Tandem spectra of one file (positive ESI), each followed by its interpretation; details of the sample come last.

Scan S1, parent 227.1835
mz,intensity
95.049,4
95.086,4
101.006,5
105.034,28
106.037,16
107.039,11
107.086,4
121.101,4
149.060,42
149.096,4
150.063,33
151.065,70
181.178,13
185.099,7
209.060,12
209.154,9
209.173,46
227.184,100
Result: Ion formula C13H24NO2+; adduct and structure open. What was isolated is the M+1 isotope of that ion. Observed at 455 s.

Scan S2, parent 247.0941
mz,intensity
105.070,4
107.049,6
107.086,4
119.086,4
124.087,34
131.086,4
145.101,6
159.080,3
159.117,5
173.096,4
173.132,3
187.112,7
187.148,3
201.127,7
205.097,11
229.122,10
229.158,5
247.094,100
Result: Ion C12H16NaO4+, likely [M+Na]+ of C12H16O4; structure open. Observed at 456 s.

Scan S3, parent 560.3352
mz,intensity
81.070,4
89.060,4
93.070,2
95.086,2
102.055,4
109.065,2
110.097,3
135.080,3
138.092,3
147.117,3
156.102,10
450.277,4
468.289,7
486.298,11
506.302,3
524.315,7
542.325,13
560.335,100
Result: A weak lead: LPC 20:4;O, C28H50NO8P, [M+H]+. The call may need more than this one scan. Estimated probability 0.51. Observed at 460 s.
Assigned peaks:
- 81.070 C6H9+
- 93.070 C7H9+
- 95.086 C7H11+
- 102.055 C4H8NO2+
- 109.065 C7H9O+
- 110.097 C7H12N+
- 135.080 C9H11O+
- 138.092 C8H12NO+
- 147.117 C11H15+
- 156.102 C8H14NO2+
- 450.277 C25H41NO4P+
- 468.289 C25H43NO5P+ (C3H8O3 lost)
- 486.298 C25H45NO6P+ (C3H6O2 lost)
- 524.315 C28H47NO6P+ (2 H2O lost)
- 542.325 C28H49NO7P+ (H2O lost)
- 560.335 C28H51NO8P+ (precursor)

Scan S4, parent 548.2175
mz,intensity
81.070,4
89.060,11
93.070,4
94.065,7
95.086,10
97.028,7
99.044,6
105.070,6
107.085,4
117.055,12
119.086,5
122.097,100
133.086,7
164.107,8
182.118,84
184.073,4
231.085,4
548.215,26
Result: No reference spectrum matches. Ranked ion formulas (unconfirmed): C20H38NO16+ 0.16; C33H30N3O5+ 0.09. Small ions: 164.107 C10H14NO+, 133.086 C6H13O3+, 122.097 C8H12N+, 119.086 C9H11+, 117.055 C5H9O3+, 105.070 C8H9+, 99.044 C5H7O2+, 97.028 C5H5O2+, 95.086 C7H11+, 94.065 C6H8N+, 89.060 C4H9O2+. Observed at 463 s.

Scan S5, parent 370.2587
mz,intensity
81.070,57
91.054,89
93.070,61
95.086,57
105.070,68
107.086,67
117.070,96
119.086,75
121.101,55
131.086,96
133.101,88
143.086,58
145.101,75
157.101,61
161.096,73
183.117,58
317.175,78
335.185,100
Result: Ion C20H36NO5+, likely [M+NH4]+ of C20H32O5; structure open. Estimated probability 0.95. Observed at 470 s.
Assigned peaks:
- 81.070 C6H9+
- 91.054 C7H7+
- 93.070 C7H9+
- 95.086 C7H11+
- 105.070 C8H9+
- 107.086 C8H11+
- 117.070 C9H9+
- 119.086 C9H11+
- 121.101 C9H13+
- 131.086 C10H11+
- 133.101 C10H13+
- 143.086 C11H11+
- 145.101 C11H13+
- 157.101 C12H13+
- 161.096 C11H13O+
- 183.117 C14H15+

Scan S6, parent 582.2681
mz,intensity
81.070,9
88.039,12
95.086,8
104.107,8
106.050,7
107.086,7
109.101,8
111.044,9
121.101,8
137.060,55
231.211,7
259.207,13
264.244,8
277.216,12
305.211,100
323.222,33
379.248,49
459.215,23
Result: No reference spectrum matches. Ranked ion formulas (unconfirmed): C30H41NNaO9+ 0.11. Small ions: 137.060 C8H9O2+, 121.101 C9H13+, 111.044 C6H7O2+, 109.101 C8H13+, 107.086 C8H11+, 106.050 C3H8NO3+, 104.107 C5H14NO+, 95.086 C7H11+, 88.039 C3H6NO2+, 81.070 C6H9+. Observed at 470 s.

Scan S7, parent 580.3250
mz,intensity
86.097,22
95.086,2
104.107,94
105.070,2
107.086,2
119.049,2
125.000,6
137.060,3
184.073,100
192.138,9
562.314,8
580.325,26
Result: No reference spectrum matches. Ranked ion formulas (unconfirmed): C27H51NO10P+ 0.79; C32H47NNaO7+ 0.15. Top candidate: [M+H]+ of C27H50NO10P. If C27H51NO10P+: peaks explained: 562.314 C27H49NO9P+, 192.138 C12H18NO+, 184.073 C5H15NO4P+, 125.000 C2H6O4P+, 104.107 C5H14NO+, 86.097 C5H12N+. Observed at 474 s.

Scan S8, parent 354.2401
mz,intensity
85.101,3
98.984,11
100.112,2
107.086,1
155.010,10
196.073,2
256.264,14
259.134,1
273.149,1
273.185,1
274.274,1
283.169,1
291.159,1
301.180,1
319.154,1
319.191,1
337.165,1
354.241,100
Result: Tentative composition C21H33NNaO2+. Another ion of the same compound would help confirm this. Estimated probability 0.87. Observed at 476 s.
Assigned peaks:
- 85.101 C6H13+
- 100.112 C6H14N+
- 196.073 C11H11NNaO+
- 273.185 C18H25O2+ (C3H8NNa lost)
- 354.241 C21H33NNaO2+ (precursor)

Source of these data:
Source given for the study: environmental samples
Instrument: Q Exactive
Study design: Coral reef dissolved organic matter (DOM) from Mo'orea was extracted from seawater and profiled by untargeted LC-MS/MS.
Setting: coral reef, Mo'orea
Method: Q Exactive LC-MS/MS, PPL extract
Material: seawater DOM (PPL extract)
Project: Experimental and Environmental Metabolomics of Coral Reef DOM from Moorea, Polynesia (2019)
